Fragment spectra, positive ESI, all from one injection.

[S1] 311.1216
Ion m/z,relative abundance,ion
311.1215,100.00,C14H19N2O6+ precursor
293.1110,41.74,C14H17N2O5+ (H2O lost)
293.1459,15.92,
265.1162,15.83,C13H17N2O4+ (CH2O2 lost)
294.0946,11.80,C14H16NO6+ (NH3 lost)
275.1008,10.92,C14H15N2O4+ (2 H2O lost)
267.1313,10.73,C13H19N2O4+ (CO2 lost)
247.1058,10.60,C13H15N2O3+ (CH2O2 + H2O lost)
136.0744,9.14,C8H10NO+
233.1262,7.76,C13H17N2O2+ (CH2O4 lost)
251.1004,7.73,C12H15N2O4+ (C2H4O2 lost)
248.0889,7.35,C13H14NO4+ (CH5NO2 lost)
261.1332,7.23,
279.0950,7.18,C13H15N2O5+ (CH4O lost)
279.1306,7.05,
249.1216,6.60,C13H17N2O3+ (CH2O3 lost)
204.1001,5.83,C12H14NO2+
266.1000,5.63,C13H16NO5+ (CH3NO lost)
276.0842,5.61,C14H14NO5+ (H2O + NH3 lost)
220.0948,5.59,C12H14NO3+ (C2H5NO3 lost)
235.1055,5.47,C12H15N2O3+ (C2H4O3 lost)
177.0892,5.43,C11H13O2+
168.0640,5.39,C8H10NO3+
206.0793,5.35,C11H12NO3+
205.0952,5.32,C11H13N2O2+
150.0535,5.26,C8H8NO2+
294.1314,5.22,
223.1059,5.02,C11H15N2O3+ (C3H4O3 lost)
247.0936,4.95,
176.1052,4.94,C11H14NO+
190.0844,4.72,C11H12NO2+
202.0844,4.65,C12H12NO2+
205.0839,4.58,C12H13O3+
233.0900,4.45,C12H13N2O3+ (C2H6O3 lost)
265.1528,4.38,
162.0898,4.38,C10H12NO+
Result: C14H19N2O6+; most likely C14H18N2O6 as [M+H]+. No structure assigned. Retention time: 1.8 min.
Chance of each structure for C14H18N2O6 [M+H]+: NC(=O)CCC(NC(Cc1ccc(O)cc1)C(=O)O)C(=O)O (0.50); Glutamyltyrosine, NC(CCC(=O)NC(Cc1ccc(O)cc1)C(=O)O)C(=O)O (0.07); O=C(O)CCCCN=CC=C1C=C(C(=O)O)NC(C(=O)O)C1 (0.03); not listed (0.40)

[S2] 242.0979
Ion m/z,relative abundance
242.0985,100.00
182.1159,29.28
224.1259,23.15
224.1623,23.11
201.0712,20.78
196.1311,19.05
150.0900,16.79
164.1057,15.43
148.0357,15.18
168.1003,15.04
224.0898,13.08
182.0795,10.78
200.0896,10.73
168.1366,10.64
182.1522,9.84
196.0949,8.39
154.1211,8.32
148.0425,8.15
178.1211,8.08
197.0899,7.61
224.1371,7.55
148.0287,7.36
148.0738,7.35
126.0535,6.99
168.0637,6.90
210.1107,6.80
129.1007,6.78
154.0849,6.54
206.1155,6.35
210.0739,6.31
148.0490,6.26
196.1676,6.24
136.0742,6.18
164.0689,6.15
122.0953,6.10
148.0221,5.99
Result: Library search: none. No confident formula. By mass alone: 168.0637 C8H10NO3+. Retention time: 1.7 min.

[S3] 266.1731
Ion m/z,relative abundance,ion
266.1724,100.00,C15H24NO3+ precursor
198.1106,5.18,C10H16NO3+ (C5H8 lost)
206.1156,3.92,C12H16NO2+ (C3H8O lost)
164.1418,3.43,C11H18N+
248.1252,3.40,
222.1833,2.97,C14H24NO+ (CO2 lost)
248.0892,2.56,
248.1619,2.11,C15H22NO2+ (H2O lost)
234.1102,1.77,
220.1312,1.61,C13H18NO2+ (C2H6O lost)
206.1520,1.49,C13H20NO+ (C2H4O2 lost)
127.0378,1.43,C6H7O3+
220.0949,1.22,
180.1367,1.06,C11H18NO+ (C4H6O2 lost)
204.1001,0.94,C12H14NO2+ (C3H10O lost)
249.1205,0.93,
230.0787,0.83,
188.1052,0.78,C12H14NO+ (C3H10O2 lost)
202.0845,0.75,
206.0792,0.75,
221.1261,0.74,
248.1091,0.74,
138.1263,0.69,C9H16N+
188.0684,0.69,
180.1000,0.69,C10H14NO2+ (C5H10O lost)
192.0998,0.69,C11H14NO2+ (C4H10O lost)
220.1674,0.68,C14H22NO+ (CH2O2 lost)
220.0582,0.67,
162.0898,0.66,C10H12NO+
248.0528,0.65,
162.0755,0.61,
176.1053,0.60,C11H14NO+ (C4H10O2 lost)
164.1054,0.59,C10H14NO+
178.0844,0.58,C10H12NO2+ (C5H12O lost)
230.1153,0.57,
202.1207,0.53,C13H16NO+ (C2H8O2 lost)
Result: The ion is C15H24NO3+. This scan alone may not settle the call. Retention time: 1.8 min.

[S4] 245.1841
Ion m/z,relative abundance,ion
245.1837,100.00,C12H25N2O3+ precursor
228.1573,98.93,C12H22NO3+ (NH3 lost)
132.1007,23.00,C6H14NO2+
227.1731,19.95,C12H23N2O2+ (H2O lost)
Result: Ion formula probably C12H25N2O3+. The call may need more than this one scan. Retention time: 1.9 min.
Chance of each structure for C12H24N2O3 [M+H]+: 6-(6-aminohexylamino)-6-oxohexanoic acid, NCCCCCCNC(=O)CCCCC(=O)O (in silico) (0.10); not listed (0.90)

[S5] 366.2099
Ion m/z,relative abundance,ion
174.1109,100.00,C8H16NO3+
366.2095,55.18,C16H32NO8+ precursor
334.1833,13.32,C15H28NO7+ (CH4O lost)
188.1265,9.79,C9H18NO3+
348.1059,9.51,
349.1360,8.88,
348.1536,6.83,
126.0901,6.58,C7H12NO+
348.1209,5.40,
325.1377,5.32,
170.0798,4.83,C8H12NO3+
156.1005,4.62,C8H14NO2+
325.1011,4.59,
320.1106,4.58,
348.1799,4.57,
349.1003,4.34,
330.0949,4.19,
302.1008,3.95,
124.0744,3.66,
126.0536,3.39,
188.0900,3.36,
330.1330,3.25,
138.0536,3.19,
142.0849,3.17,
128.1060,3.17,
274.1056,3.12,
164.0690,3.01,
321.1430,3.01,
Result: C16H32NO8+; most likely C16H31NO8 as [M+H]+. No structure assigned. Retention time: 1.8 min.

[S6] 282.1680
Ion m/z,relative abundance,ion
282.1670,100.00,C15H24NO4+ precursor
264.1560,4.48,
264.0839,3.67,
264.1189,3.42,
222.1469,2.86,C13H20NO2+ (C2H4O2 lost)
208.1313,2.46,C12H18NO2+ (C3H6O2 lost)
134.0954,1.51,C9H12N+
246.1093,1.34,
236.1255,1.28,C13H18NO3+ (C2H6O lost)
250.1413,1.20,C14H20NO3+ (CH4O lost)
218.0787,1.10,
204.1000,1.10,C12H14NO2+ (C3H10O2 lost)
236.0892,1.09,
214.1054,1.08,C10H16NO4+ (C5H8 lost)
265.1148,1.06,
236.1625,1.04,C14H22NO2+ (CH2O2 lost)
190.0846,1.03,
264.1381,1.03,
246.0738,1.02,
222.1100,0.87,C12H16NO3+ (C3H8O lost)
218.1151,0.85,C13H16NO2+ (C2H8O2 lost)
120.0793,0.84,C8H10N+
176.1051,0.83,C11H14NO+
150.0897,0.79,C9H12NO+
192.0998,0.76,C11H14NO2+ (C4H10O2 lost)
194.0792,0.76,C10H12NO3+ (C5H12O lost)
194.1153,0.75,C11H16NO2+ (C4H8O2 lost)
208.0947,0.73,C11H14NO3+ (C4H10O lost)
180.1001,0.73,C10H14NO2+
204.0632,0.71,
136.0740,0.68,C8H10NO+
182.1156,0.68,C10H16NO2+
246.1290,0.67,
150.1262,0.65,C10H16N+
176.0686,0.60,
250.1041,0.60,
Result: C15H24NO4+; most likely C15H23NO4 as [M+H]+. No structure assigned. Retention time: 1.9 min.

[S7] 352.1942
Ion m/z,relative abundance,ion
174.1109,100.00,C8H16NO3+
352.1928,91.56,C15H30NO8+ precursor
320.1675,69.34,C14H26NO7+ (CH4O lost)
160.0954,55.29,C7H14NO3+
132.1008,40.98,C6H14NO2+
334.1413,28.36,
156.1006,23.16,C8H14NO2+
142.0851,21.19,C7H12NO2+
335.1218,17.08,
155.0801,15.77,
197.0901,13.45,
334.0868,12.82,
136.0745,12.01,C8H10NO+
128.1058,11.73,C7H14NO+
125.0698,11.05,
311.1218,10.82,
138.0538,10.59,C7H8NO2+
167.0801,9.85,
130.0852,9.82,C6H12NO2+
196.1060,8.51,
235.1415,7.78,
306.0947,6.90,
307.1260,6.82,
124.0744,6.33,C7H10NO+
334.1635,6.00,
137.0698,5.53,
128.0693,5.24,C6H10NO2+
302.1571,5.15,C14H24NO6+ (CH6O2 lost)
288.0850,5.01,
306.1321,4.83,
223.0184,4.66,
316.1171,4.39,
320.1316,4.35,
170.0795,4.34,C8H12NO3+
263.1365,4.30,
288.1204,4.29,
Result: Ion formula probably C15H30NO8+. Retention time: 1.8 min.

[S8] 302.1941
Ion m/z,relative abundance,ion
302.1932,100.00,C15H28NO5+ precursor
123.1158,26.15,C9H15+
128.1059,4.32,C7H14NO+
185.1630,2.98,
184.1680,2.16,C11H22NO+
241.1413,1.15,C13H21O4+ (C2H7NO lost)
242.1362,0.99,
284.1089,0.95,
172.1064,0.86,
284.1463,0.83,
Result: C15H28NO5+; most likely C15H27NO5 as [M+H]+. No structure assigned. Retention time: 1.8 min.
Chance of each structure for C15H27NO5 [M+H]+: CC1(C)CC(OC(=O)CCC(=O)O)CC(C)(C)N1CCO (0.10); not listed (0.90)

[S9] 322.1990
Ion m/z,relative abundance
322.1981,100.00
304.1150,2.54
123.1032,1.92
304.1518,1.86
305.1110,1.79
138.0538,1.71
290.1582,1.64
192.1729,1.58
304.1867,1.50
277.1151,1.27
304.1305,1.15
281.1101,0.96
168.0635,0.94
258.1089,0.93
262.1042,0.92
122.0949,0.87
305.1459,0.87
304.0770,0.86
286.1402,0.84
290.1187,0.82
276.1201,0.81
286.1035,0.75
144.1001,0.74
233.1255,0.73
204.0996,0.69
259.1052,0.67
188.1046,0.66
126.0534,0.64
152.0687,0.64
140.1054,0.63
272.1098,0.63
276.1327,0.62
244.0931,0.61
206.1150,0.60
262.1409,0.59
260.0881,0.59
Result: Ion formula probably C18H28NO4+. Retention time: 1.8 min.

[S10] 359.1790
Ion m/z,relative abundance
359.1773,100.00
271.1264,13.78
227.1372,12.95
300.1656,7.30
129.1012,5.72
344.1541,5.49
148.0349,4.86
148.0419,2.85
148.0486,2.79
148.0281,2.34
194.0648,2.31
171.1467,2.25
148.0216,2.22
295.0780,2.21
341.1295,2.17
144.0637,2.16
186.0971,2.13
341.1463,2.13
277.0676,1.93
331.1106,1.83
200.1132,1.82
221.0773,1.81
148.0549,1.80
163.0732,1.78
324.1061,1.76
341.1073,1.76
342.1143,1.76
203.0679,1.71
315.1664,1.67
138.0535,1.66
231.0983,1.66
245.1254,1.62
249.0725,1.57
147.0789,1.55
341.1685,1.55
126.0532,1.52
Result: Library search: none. Formula candidates: C16H27N2O7+ (score 0.79, explains 52%). The first would be C16H26N2O7 as [M+H]+. Assuming C16H27N2O7+: fragment formulas: 341.1685 C16H25N2O6+, 271.1264 C12H19N2O5+, 245.1254 C14H17N2O2+, 227.1372 C11H19N2O3+, 194.0648 C6H12NO6+, 171.1467 C9H19N2O+, 163.0732 C10H11O2+, 147.0789 C10H11O+, 144.0637 C6H10NO3+, 138.0535 C7H8NO2+, 129.1012 C6H13N2O+, 126.0532 C6H8NO2+. Neutral losses: H2O to 341.1685, C5H8O4 to 227.1372. Retention time: 1.8 min.

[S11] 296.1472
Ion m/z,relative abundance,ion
296.1461,100.00,C15H22NO5+ precursor
187.0583,18.94,C8H11O5+
278.0982,9.05,
236.1253,8.87,C13H18NO3+ (C2H4O2 lost)
238.1050,8.48,C12H16NO4+ (C3H6O lost)
278.1330,7.15,
178.0847,6.52,C10H12NO2+
278.1721,5.15,
219.0845,4.25,
127.0378,4.20,C6H7O3+
278.0636,3.86,
236.1112,3.63,
218.1150,3.59,C13H16NO2+ (C2H6O3 lost)
232.0948,3.35,C13H14NO3+ (C2H8O2 lost)
250.1038,3.09,
255.0769,2.62,
192.0996,2.59,C11H14NO2+
219.0375,2.52,
278.1151,2.47,
169.0475,2.46,C8H9O4+
179.1156,2.46,
260.0883,2.44,
151.0738,2.44,C9H11O2+
250.1404,2.29,
218.0786,2.24,C12H12NO3+ (C3H10O2 lost)
190.0839,2.22,C11H12NO2+
254.1355,2.17,C13H20NO4+ (C2H2O lost)
149.0943,2.16,C10H13O+
194.1155,2.16,C11H16NO2+
194.1014,2.15,C7H16NO5+
124.0741,2.15,C7H10NO+
204.0995,2.11,C12H14NO2+ (C3H8O3 lost)
162.0895,2.06,C10H12NO+
232.1299,2.03,
160.0736,1.97,C10H10NO+
234.1096,1.95,C13H16NO3+ (C2H6O2 lost)
Result: C15H22NO5+; most likely C15H21NO5 as [M+H]+. No structure assigned. Retention time: 1.7 min.

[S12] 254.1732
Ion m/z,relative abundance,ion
254.1725,100.00,C14H24NO3+ precursor
236.1621,8.28,C14H22NO2+ (H2O lost)
236.0896,6.09,
236.1262,4.39,
180.1366,4.35,C11H18NO+ (C3H6O2 lost)
194.0794,2.68,
208.1314,2.67,C12H18NO2+ (C2H6O lost)
186.1106,2.55,C9H16NO3+ (C5H8 lost)
208.0945,2.52,
198.0789,2.51,
194.1159,2.26,C11H16NO2+ (C3H8O lost)
176.0688,2.19,
190.0844,1.96,
168.1367,1.93,C10H18NO+ (C4H6O2 lost)
162.0901,1.80,
148.0386,1.70,
176.1053,1.61,C11H14NO+ (C3H10O2 lost)
180.1001,1.51,C10H14NO2+ (C4H10O lost)
192.0999,1.41,C11H14NO2+ (C3H10O lost)
194.1516,1.29,C12H20NO+ (C2H4O2 lost)
164.1053,1.28,C10H14NO+ (C4H10O2 lost)
222.0737,1.22,
148.0313,1.21,
148.0451,1.20,
148.0744,1.16,
218.1147,1.13,
222.1102,1.12,
236.1375,1.09,
208.1672,1.06,C13H22NO+ (CH2O2 lost)
120.0794,1.04,C8H10N+
162.1261,1.03,C11H16N+ (C3H8O3 lost)
190.1204,0.96,C12H16NO+ (C2H8O2 lost)
148.0249,0.96,
136.0741,0.96,C8H10NO+
187.0580,0.91,
150.0898,0.89,C9H12NO+
Result: Ion formula probably C14H24NO3+. This scan alone may not settle the call. Retention time: 1.9 min.

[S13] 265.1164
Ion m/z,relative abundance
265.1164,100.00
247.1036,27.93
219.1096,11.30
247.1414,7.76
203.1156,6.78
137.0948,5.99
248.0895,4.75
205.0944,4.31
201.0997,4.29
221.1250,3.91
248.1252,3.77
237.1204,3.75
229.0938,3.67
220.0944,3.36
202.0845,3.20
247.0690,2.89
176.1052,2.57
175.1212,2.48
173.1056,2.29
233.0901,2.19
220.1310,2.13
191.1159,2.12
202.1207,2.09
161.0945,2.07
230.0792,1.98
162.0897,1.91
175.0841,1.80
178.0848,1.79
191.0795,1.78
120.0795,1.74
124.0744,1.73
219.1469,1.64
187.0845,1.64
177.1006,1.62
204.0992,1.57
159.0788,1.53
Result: The ion is C13H17N2O4+. May be an in-source fragment. Retention time: 1.7 min.

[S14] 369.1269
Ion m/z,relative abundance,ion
369.1272,100.00,C16H21N2O8+ precursor
351.1164,63.53,C16H19N2O7+ (H2O lost)
337.1000,16.11,C15H17N2O7+ (CH4O lost)
333.1078,13.54,
307.1267,12.37,C15H19N2O5+ (CH2O3 lost)
319.0900,12.02,C15H15N2O6+ (CH6O2 lost)
351.1522,11.52,
291.0962,10.07,
323.1229,8.51,
309.1053,8.38,C14H17N2O6+ (C2H4O2 lost)
305.1144,7.99,
352.0975,7.01,
325.1369,5.98,C15H21N2O6+ (CO2 lost)
148.0397,5.35,
148.0324,5.24,
289.1163,5.02,C15H17N2O4+ (CH4O4 lost)
261.1218,5.00,C14H17N2O3+
306.0950,4.67,C15H16NO6+ (CH5NO2 lost)
211.1058,4.50,C10H15N2O3+
275.1006,4.37,C14H15N2O4+ (C2H6O4 lost)
247.1062,4.24,C13H15N2O3+
308.1107,4.21,C15H18NO6+ (CH3NO2 lost)
279.1320,4.15,C14H19N2O4+ (C2H2O4 lost)
324.1051,4.02,C15H18NO7+ (CH3NO lost)
334.0901,3.97,C16H16NO7+ (H2O + NH3 lost)
259.0942,3.92,C15H15O4+
192.0638,3.85,C10H10NO3+
287.0894,3.74,
148.0462,3.73,
229.0954,3.73,C13H13N2O2+
337.1387,3.26,
193.1179,3.22,
262.1046,3.22,C14H16NO4+
277.1172,3.10,
231.0634,3.09,C13H11O4+
148.0259,3.08,
Result: C16H21N2O8+; most likely C16H20N2O8 as [M+H]+. No structure assigned. Retention time: 1.7 min.

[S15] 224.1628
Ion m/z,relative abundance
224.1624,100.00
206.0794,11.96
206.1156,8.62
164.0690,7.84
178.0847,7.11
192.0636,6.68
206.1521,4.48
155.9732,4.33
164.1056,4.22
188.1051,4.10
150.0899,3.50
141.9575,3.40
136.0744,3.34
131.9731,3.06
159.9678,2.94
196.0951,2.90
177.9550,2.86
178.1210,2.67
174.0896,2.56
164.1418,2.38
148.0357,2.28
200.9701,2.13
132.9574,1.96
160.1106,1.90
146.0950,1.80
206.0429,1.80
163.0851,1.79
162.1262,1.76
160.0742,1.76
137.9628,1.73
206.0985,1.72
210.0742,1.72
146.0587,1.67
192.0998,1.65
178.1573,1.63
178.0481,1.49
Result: Ion formula probably C13H22NO2+. The call may need more than this one scan. Retention time: 1.9 min.

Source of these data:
Instrument: Orbitrap Fusion
Preparation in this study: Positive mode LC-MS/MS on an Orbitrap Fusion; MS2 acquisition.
Sample metadata: method: positive mode, MS2, Orbitrap Fusion
Project: DOM Interlab-LCMS 2021 - lab20
MassIVE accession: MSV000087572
